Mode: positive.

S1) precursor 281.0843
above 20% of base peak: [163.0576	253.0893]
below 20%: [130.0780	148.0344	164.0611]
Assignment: Tentative composition C14H17O4S+. Another ion of the same compound would help confirm this. Estimated probability 0.80. Elutes at 3.5 min.
Assigned peaks: 253.0893 C13H17O3S+ loss of CO | 163.0576 C10H11S+ loss of C4H6O4 | 130.0780 C10H10+•

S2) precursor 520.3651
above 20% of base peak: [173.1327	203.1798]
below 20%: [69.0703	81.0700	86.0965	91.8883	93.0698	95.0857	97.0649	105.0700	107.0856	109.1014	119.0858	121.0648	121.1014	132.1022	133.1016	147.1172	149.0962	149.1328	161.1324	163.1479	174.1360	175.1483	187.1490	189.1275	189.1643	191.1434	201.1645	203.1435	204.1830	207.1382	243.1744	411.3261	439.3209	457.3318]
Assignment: Tentative composition C30H50NO6+. Another ion of the same compound would help confirm this. Estimated probability 0.52. Elutes at 4.8 min.
Assigned peaks: 457.3318 C29H45O4+ loss of CH5NO2 | 439.3209 C29H43O3+ loss of CH7NO3 | 411.3261 C28H43O2+ loss of C2H7NO4 | 243.1744 C17H23O+ | 207.1382 C13H19O2+ | 203.1798 C15H23+ | 203.1435 C14H19O+ | 201.1645 C15H21+ | 191.1434 C13H19O+ | 189.1643 C14H21+ | 189.1275 C13H17O+ | 187.1490 C14H19+ | 175.1483 C13H19+ | 173.1327 C13H17+ | 163.1479 C12H19+ | 161.1324 C12H17+ | 149.1328 C11H17+ | 149.0962 C10H13O+ | 147.1172 C11H15+ | 133.1016 C10H13+ | 121.1014 C9H13+ | 121.0648 C8H9O+ | 119.0858 C9H11+ | 109.1014 C8H13+ | 107.0856 C8H11+ | 105.0700 C8H9+ | 97.0649 C6H9O+ | 95.0857 C7H11+ | 93.0698 C7H9+ | 81.0700 C6H9+ | 69.0703 C5H9+

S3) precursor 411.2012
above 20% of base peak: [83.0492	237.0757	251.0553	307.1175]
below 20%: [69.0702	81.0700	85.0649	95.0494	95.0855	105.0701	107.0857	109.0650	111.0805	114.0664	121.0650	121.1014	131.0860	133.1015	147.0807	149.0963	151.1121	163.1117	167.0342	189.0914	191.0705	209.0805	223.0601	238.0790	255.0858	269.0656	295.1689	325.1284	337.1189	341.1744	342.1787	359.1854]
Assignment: Tentative composition C21H31O8+. Estimated probability 0.65. Elutes at 4.0 min.
Assigned peaks: 325.1284 C16H21O7+ loss of C5H10O | 307.1175 C16H19O6+ loss of C5H12O2 | 295.1689 C20H23O2+ loss of CH8O6 | 269.0656 C12H13O7+ loss of C9H18O | 255.0858 C12H15O6+ loss of C9H16O2 | 251.0553 C12H11O6+ loss of C9H20O2 | 237.0757 C12H13O5+ loss of C9H18O3 | 223.0601 C11H11O5+ loss of C10H20O3 | 209.0805 C11H13O4+ | 191.0705 C11H11O3+ | 189.0914 C12H13O2+ | 167.0342 C8H7O4+ | 163.1117 C11H15O+ | 151.1121 C10H15O+ | 149.0963 C10H13O+ | 147.0807 C10H11O+ | 133.1015 C10H13+ | 131.0860 C10H11+ | 121.1014 C9H13+ | 121.0650 C8H9O+ | 111.0805 C7H11O+ | 109.0650 C7H9O+ | 107.0857 C8H11+ | 105.0701 C8H9+ | 95.0855 C7H11+ | 95.0494 C6H7O+ | 85.0649 C5H9O+ | 83.0492 C5H7O+ | 81.0700 C6H9+ | 69.0702 C5H9+

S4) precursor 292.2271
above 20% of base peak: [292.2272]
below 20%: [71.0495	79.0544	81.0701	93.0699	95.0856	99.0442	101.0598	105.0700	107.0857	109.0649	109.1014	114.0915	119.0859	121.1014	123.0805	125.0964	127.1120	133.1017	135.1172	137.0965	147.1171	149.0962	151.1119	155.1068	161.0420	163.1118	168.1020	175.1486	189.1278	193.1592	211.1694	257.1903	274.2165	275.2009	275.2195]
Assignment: C18H30NO2+; most likely C18H29NO2 as [M+H]+. No structure assigned. Estimated probability 0.83. Elutes at 3.5 min.
Assigned peaks: 292.2272 precursor | 275.2009 C18H27O2+ loss of NH3 | 274.2165 C18H28NO+ loss of H2O | 257.1903 C18H25O+ loss of H2O + NH3 | 211.1694 C13H23O2+ loss of C5H7N | 193.1592 C13H21O+ loss of C5H9NO | 189.1278 C13H17O+ loss of C5H13NO | 175.1486 C13H19+ loss of C5H11NO2 | 168.1020 C9H14NO2+ loss of C9H16 | 163.1118 C11H15O+ loss of C7H15NO | 155.1068 C9H15O2+ loss of C9H15N | 151.1119 C10H15O+ loss of C8H15NO | 149.0962 C10H13O+ loss of C8H17NO | 147.1171 C11H15+ loss of C7H15NO2 | 137.0965 C9H13O+ loss of C9H17NO | 135.1172 C10H15+ loss of C8H15NO2 | 133.1017 C10H13+ loss of C8H17NO2 | 127.1120 C8H15O+ loss of C10H15NO | 125.0964 C8H13O+ loss of C10H17NO | 123.0805 C8H11O+ loss of C10H19NO | 121.1014 C9H13+ loss of C9H17NO2 | 119.0859 C9H11+ loss of C9H19NO2 | 114.0915 C6H12NO+ loss of C12H18O | 109.1014 C8H13+ loss of C10H17NO2 | 109.0649 C7H9O+ loss of C11H21NO | 107.0857 C8H11+ loss of C10H19NO2 | 105.0700 C8H9+ loss of C10H21NO2 | 101.0598 C5H9O2+ loss of C13H21N | 99.0442 C5H7O2+ loss of C13H23N | 95.0856 C7H11+ loss of C11H19NO2 | 93.0699 C7H9+ loss of C11H21NO2 | 81.0701 C6H9+ | 79.0544 C6H7+ | 71.0495 C4H7O+

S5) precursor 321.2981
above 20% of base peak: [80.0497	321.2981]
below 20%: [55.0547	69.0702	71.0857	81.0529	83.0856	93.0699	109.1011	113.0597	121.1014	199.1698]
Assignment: C21H38NO+; most likely C21H38NO as [M]+. No structure assigned. Class: Pyridines and derivatives. What was isolated is the M+1 isotope of that ion. Estimated probability 0.77. Elutes at 4.3 min.

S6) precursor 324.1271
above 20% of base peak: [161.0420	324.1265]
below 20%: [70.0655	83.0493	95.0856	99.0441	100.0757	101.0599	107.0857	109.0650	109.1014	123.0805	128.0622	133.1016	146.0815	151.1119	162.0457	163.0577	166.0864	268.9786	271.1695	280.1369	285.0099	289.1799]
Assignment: C16H22NO4S+; most likely C16H21NO4S as [M+H]+. No structure assigned. Estimated probability 0.71. Elutes at 3.4 min.
Assigned peaks: 324.1265 precursor | 280.1369 C15H22NO2S+ loss of CO2 | 166.0864 C9H12NO2+ loss of C7H10O2S | 163.0577 C10H11S+ loss of C6H11NO4 | 161.0420 C10H9S+ loss of C6H13NO4 | 151.1119 C10H15O+ loss of C6H7NO3S | 146.0815 C6H12NO3+ loss of C10H10OS | 133.1016 C10H13+ loss of C6H9NO4S | 123.0805 C8H11O+ | 109.1014 C8H13+ | 109.0650 C7H9O+ | 107.0857 C8H11+ | 101.0599 C5H9O2+ | 100.0757 C5H10NO+ | 99.0441 C5H7O2+ | 95.0856 C7H11+ | 83.0493 C5H7O+ | 70.0655 C4H8N+

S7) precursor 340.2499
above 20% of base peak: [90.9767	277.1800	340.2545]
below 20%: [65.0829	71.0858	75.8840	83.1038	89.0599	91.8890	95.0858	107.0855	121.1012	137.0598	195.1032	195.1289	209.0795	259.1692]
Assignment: By mass alone: 121.1012 C9H13+, 107.0855 C8H11+, 95.0858 C7H11+, 89.0599 C4H9O2+, 71.0858 C5H11+. No confident formula. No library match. Elutes at 5.1 min.

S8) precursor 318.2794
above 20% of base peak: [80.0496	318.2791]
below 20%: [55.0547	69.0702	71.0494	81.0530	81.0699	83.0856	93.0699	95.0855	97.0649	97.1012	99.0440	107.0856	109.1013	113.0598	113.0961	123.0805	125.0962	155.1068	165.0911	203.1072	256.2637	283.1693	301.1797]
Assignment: Tentative composition C21H36NO+. Estimated probability 0.78. Elutes at 4.3 min.
Assigned peaks: 318.2791 precursor | 125.0962 C8H13O+ loss of C13H23N | 123.0805 C8H11O+ loss of C13H25N | 113.0961 C7H13O+ | 109.1013 C8H13+ | 107.0856 C8H11+ | 97.1012 C7H13+ | 97.0649 C6H9O+ | 95.0855 C7H11+ | 93.0699 C7H9+ | 83.0856 C6H11+ | 81.0699 C6H9+ | 80.0496 C5H6N+ | 71.0494 C4H7O+ | 69.0702 C5H9+ | 55.0547 C4H7+
Chance of each structure for C21H36NO [M]+: CC(=O)CCCCCCCCCCCCCC[n+]1ccccc1 (in silico), p=0.06 | 16-pyridin-1-ium-1-ylhexadecanal, O=CCCCCCCCCCCCCCCC[n+]1ccccc1, p=0.05 | none of these, p=0.89

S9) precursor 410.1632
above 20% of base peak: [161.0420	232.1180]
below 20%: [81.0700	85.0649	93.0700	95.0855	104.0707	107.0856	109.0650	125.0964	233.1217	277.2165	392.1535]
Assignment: C20H28NO6S+; most likely C20H27NO6S as [M+H]+. No structure assigned. A better scan would help confirm this. Estimated probability 0.74. Elutes at 3.7 min.
Assigned peaks: 392.1535 C20H26NO5S+ loss of H2O | 232.1180 C10H18NO5+ loss of C10H10OS | 161.0420 C10H9S+ | 125.0964 C8H13O+ | 109.0650 C7H9O+ | 107.0856 C8H11+ | 104.0707 C4H10NO2+ | 95.0855 C7H11+ | 93.0700 C7H9+ | 85.0649 C5H9O+ | 81.0700 C6H9+

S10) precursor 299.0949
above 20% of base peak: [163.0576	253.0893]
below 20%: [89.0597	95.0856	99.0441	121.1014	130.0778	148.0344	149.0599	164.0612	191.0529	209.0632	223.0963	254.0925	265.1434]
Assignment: Tentative composition C14H19O5S+. Estimated probability 0.83. Elutes at 3.5 min.
Assigned peaks: 253.0893 C13H17O3S+ loss of CH2O2 | 223.0963 C12H15O4+ loss of C2H4OS | 209.0632 C11H13O2S+ loss of C3H6O3 | 191.0529 C11H11OS+ loss of C3H8O4 | 163.0576 C10H11S+ loss of C4H8O5 | 149.0599 C9H9O2+ loss of C5H10O3S | 121.1014 C9H13+ loss of C5H6O5S | 99.0441 C5H7O2+ | 95.0856 C7H11+ | 89.0597 C4H9O2+

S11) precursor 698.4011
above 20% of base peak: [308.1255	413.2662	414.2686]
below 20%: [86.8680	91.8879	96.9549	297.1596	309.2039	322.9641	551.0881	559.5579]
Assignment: Formula candidates: C38H56N3O9+ (score 0.10, explains 63%). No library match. Elutes at 4.7 min.

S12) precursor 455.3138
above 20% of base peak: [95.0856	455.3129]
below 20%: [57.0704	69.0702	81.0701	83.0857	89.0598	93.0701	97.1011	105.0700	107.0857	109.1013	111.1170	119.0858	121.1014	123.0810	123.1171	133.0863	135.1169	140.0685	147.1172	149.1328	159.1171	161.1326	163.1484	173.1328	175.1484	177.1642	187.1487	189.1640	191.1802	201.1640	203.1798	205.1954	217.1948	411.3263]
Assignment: By mass alone: 173.1328 C13H17+, 163.1484 C12H19+, 161.1326 C12H17+, 159.1171 C12H15+, 149.1328 C11H17+, 147.1172 C11H15+, 135.1169 C10H15+, 133.0863 C6H13O3+, 123.1171 C9H15+, 123.0810 C8H11O+, 121.1014 C9H13+, 119.0858 C9H11+, 111.1170 C8H15+, 109.1013 C8H13+, 107.0857 C8H11+, 105.0700 C8H9+, 97.1011 C7H13+, 95.0856 C7H11+, 93.0701 C7H9+, 89.0598 C4H9O2+, 83.0857 C6H11+, 81.0701 C6H9+, 69.0702 C5H9+, 57.0704 C4H9+. Formula candidates: C22H48O7P+ (score 0.15, explains 100%). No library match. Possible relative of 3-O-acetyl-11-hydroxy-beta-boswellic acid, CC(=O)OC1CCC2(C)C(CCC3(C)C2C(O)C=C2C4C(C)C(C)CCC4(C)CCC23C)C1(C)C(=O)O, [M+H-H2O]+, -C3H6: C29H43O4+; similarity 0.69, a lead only. Elutes at 4.8 min.

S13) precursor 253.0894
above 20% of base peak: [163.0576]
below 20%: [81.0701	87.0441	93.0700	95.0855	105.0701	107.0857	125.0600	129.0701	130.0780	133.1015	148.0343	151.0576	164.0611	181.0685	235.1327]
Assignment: Tentative composition C13H17O3S+. Estimated probability 0.59. Elutes at 3.5 min.
Assigned peaks: 181.0685 C10H13OS+ loss of C3H4O2 | 163.0576 C10H11S+ loss of C3H6O3 | 151.0576 C9H11S+ loss of C4H6O3 | 148.0343 C9H8S+• | 133.1015 C10H13+ loss of C3H4O3S | 130.0780 C10H10+• | 129.0701 C10H9+ loss of C3H8O3S | 125.0600 C7H9O2+ loss of C6H8OS | 107.0857 C8H11+ loss of C5H6O3S | 105.0701 C8H9+ loss of C5H8O3S | 95.0855 C7H11+ loss of C6H6O3S | 93.0700 C7H9+ loss of C6H8O3S | 87.0441 C4H7O2+ loss of C9H10OS | 81.0701 C6H9+ loss of C7H8O3S

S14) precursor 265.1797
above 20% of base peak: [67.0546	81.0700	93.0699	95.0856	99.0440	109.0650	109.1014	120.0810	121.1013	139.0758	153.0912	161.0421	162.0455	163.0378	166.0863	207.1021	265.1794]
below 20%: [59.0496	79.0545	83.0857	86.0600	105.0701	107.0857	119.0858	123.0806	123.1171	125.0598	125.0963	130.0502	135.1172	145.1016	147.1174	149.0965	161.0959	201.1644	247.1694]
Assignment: Neutral losses: H2O to 247.1694, CH2O2 + H2O to 201.1644. By mass alone: 149.0965 C10H13O+, 147.1174 C11H15+, 145.1016 C11H13+, 139.0758 C8H11O2+, 135.1172 C10H15+, 125.0963 C8H13O+, 125.0598 C7H9O2+, 123.1171 C9H15+, 123.0806 C8H11O+, 121.1013 C9H13+, 119.0858 C9H11+, 109.1014 C8H13+, 109.0650 C7H9O+, 107.0857 C8H11+, 105.0701 C8H9+, 99.0440 C5H7O2+, 95.0856 C7H11+, 93.0699 C7H9+, 86.0600 C4H8NO+, 83.0857 C6H11+, 81.0700 C6H9+, 79.0545 C6H7+, 67.0546 C5H7+, 59.0496 C3H7O+. No confident formula. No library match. Elutes at 4.0 min.

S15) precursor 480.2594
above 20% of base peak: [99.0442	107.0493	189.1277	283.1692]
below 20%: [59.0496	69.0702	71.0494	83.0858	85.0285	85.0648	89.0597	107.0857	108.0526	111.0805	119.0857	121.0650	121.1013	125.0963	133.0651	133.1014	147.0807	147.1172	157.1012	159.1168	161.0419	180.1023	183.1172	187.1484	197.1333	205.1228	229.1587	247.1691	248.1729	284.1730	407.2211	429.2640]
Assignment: Likely OCC1OC(OC(CCCCc2ccc(O)cc2)CCc2ccc(O)cc2)C(O)C(O)C1O or a close isomer (C25H34O8, [M+NH4]+). Class: Diarylheptanoids. Estimated probability 0.71. Elutes at 3.5 min.
Assigned peaks: 283.1692 C19H23O2+ loss of C6H15NO6 | 247.1691 C16H23O2+ | 229.1587 C16H21O+ | 205.1228 C13H17O2+ | 197.1333 C15H17+ | 189.1277 C13H17O+ | 187.1484 C14H19+ | 183.1172 C14H15+ | 180.1023 C10H14NO2+ | 159.1168 C12H15+ | 157.1012 C12H13+ | 147.1172 C11H15+ | 147.0807 C10H11O+ | 133.1014 C10H13+ | 133.0651 C9H9O+ | 125.0963 C8H13O+ | 121.1013 C9H13+ | 121.0650 C8H9O+ | 119.0857 C9H11+ | 111.0805 C7H11O+ | 107.0857 C8H11+ | 107.0493 C7H7O+ | 99.0442 C5H7O2+ | 89.0597 C4H9O2+ | 85.0648 C5H9O+ | 85.0285 C4H5O2+ | 83.0858 C6H11+ | 71.0494 C4H7O+ | 69.0702 C5H9+ | 59.0496 C3H7O+
Chance of each structure for C25H34O8 [M+NH4]+: OCC1OC(OC(CCCCc2ccc(O)cc2)CCc2ccc(O)cc2)C(O)C(O)C1O, p=0.71 | OCC1OC(Oc2ccc(CCCCC(O)CCc3ccc(O)cc3)cc2)C(O)C(O)C1O, p=0.07 | none of these, p=0.22

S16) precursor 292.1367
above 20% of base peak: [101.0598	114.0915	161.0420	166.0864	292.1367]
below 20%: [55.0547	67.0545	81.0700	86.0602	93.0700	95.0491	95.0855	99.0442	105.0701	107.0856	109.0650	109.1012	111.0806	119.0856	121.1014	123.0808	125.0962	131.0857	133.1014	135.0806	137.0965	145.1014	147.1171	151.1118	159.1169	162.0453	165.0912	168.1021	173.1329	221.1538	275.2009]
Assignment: [M+H]+ of C16H21NO2S, probably Edonerpic, OC1CN(CCCOCCc2ccc3sccc3c2)C1. Class: Benzothiophenes. Estimated probability 0.82. Elutes at 3.4 min.
Assigned peaks: 292.1367 precursor | 221.1538 C14H21O2+ loss of C2HNS | 173.1329 C13H17+ loss of C3H5NO2S | 168.1021 C9H14NO2+ loss of C7H8S | 166.0864 C9H12NO2+ loss of C7H10S | 165.0912 C10H13O2+ loss of C6H9NS | 161.0420 C10H9S+ loss of C6H13NO2 | 159.1169 C12H15+ loss of C4H7NO2S | 151.1118 C10H15O+ loss of C6H7NOS | 147.1171 C11H15+ loss of C5H7NO2S | 145.1014 C11H13+ loss of C5H9NO2S | 137.0965 C9H13O+ loss of C7H9NOS | 135.0806 C9H11O+ loss of C7H11NOS | 133.1014 C10H13+ loss of C6H9NO2S | 131.0857 C10H11+ loss of C6H11NO2S | 125.0962 C8H13O+ loss of C8H9NOS | 123.0808 C8H11O+ loss of C8H11NOS | 121.1014 C9H13+ loss of C7H9NO2S | 119.0856 C9H11+ loss of C7H11NO2S | 114.0915 C6H12NO+ loss of C10H10OS | 111.0806 C7H11O+ loss of C9H11NOS | 109.1012 C8H13+ loss of C8H9NO2S | 109.0650 C7H9O+ loss of C9H13NOS | 107.0856 C8H11+ loss of C8H11NO2S | 105.0701 C8H9+ loss of C8H13NO2S | 101.0598 C5H9O2+ loss of C11H13NS | 99.0442 C5H7O2+ loss of C11H15NS | 95.0855 C7H11+ loss of C9H11NO2S | 95.0491 C6H7O+ loss of C10H15NOS | 93.0700 C7H9+ loss of C9H13NO2S | 86.0602 C4H8NO+ | 81.0700 C6H9+ | 67.0545 C5H7+ | 55.0547 C4H7+
Chance of each structure for C16H21NO2S [M+H]+: Edonerpic, OC1CN(CCCOCCc2ccc3sccc3c2)C1, p=0.82 | none of these, p=0.18

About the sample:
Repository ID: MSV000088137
